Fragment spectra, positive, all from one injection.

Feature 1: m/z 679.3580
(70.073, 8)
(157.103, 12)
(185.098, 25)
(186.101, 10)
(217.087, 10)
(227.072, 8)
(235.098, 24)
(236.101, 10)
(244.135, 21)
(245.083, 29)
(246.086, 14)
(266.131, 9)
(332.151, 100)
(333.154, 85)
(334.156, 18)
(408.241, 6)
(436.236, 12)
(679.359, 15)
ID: Ion C29H47N10O9+, likely [M+H]+ of C29H46N10O9; structure open. A better scan would help confirm this. Retention time: 2.7 min.
Candidates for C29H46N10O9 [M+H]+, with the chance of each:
  CC(C)CC(NC(=O)CNC(=O)C(CCC(N)=O)NC(=O)C(N)Cc1cnc[nH]1)C(=O)N1CCCC1C(=O)NC(CCC(N)=O)C(=O)O, p=0.42
  CCC(C)C(NC(=O)CNC(=O)C(CCC(N)=O)NC(=O)C(N)Cc1cnc[nH]1)C(=O)N1CCCC1C(=O)NC(CCC(N)=O)C(=O)O (in silico), p=0.05
  other, p=0.53

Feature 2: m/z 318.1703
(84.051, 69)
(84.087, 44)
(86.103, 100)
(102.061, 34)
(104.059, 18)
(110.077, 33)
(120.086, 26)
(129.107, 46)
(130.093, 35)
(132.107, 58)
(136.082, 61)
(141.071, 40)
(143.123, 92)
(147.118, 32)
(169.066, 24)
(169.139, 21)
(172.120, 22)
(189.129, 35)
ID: Neutral losses: C5H7NO3 to 189.129. No confident formula. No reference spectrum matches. Retention time: 2.6 min.

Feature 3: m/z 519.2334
(84.051, 13)
(86.103, 15)
(102.061, 26)
(130.056, 16)
(148.066, 23)
(197.134, 44) (C15H17+)
(198.136, 5)
(213.092, 7) (C14H13O2+)
(215.144, 100) (C15H19O+)
(216.147, 14)
(225.128, 16) (C16H17O+)
(241.087, 38) (C15H13O3+)
(242.089, 5)
(243.139, 30) (C16H19O2+)
(259.097, 75)
(260.100, 10)
(277.107, 16)
(354.170, 5)
ID: Tentative composition C21H35N4O11+. A better scan would help confirm this. Retention time: 2.6 min.

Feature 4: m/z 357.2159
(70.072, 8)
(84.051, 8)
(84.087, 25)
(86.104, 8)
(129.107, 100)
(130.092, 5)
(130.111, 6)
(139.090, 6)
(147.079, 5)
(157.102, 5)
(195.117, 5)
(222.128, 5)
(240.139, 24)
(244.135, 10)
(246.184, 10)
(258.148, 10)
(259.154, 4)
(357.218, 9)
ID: Tentative composition C16H29N4O5+. The call may need more than this one scan. Much of the strong signal is not assigned to this ion. Retention time: 1.8 min.

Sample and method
Species: Staphylococcus aureus
Mass spectrometer: maXis
Preparation in this study: Untargeted reversed-phase C18 HRLC-MS/MS on a maXis instrument.
Medium: RPMI
Method: RP-C18 untargeted LC-MS/MS, maXis
Project: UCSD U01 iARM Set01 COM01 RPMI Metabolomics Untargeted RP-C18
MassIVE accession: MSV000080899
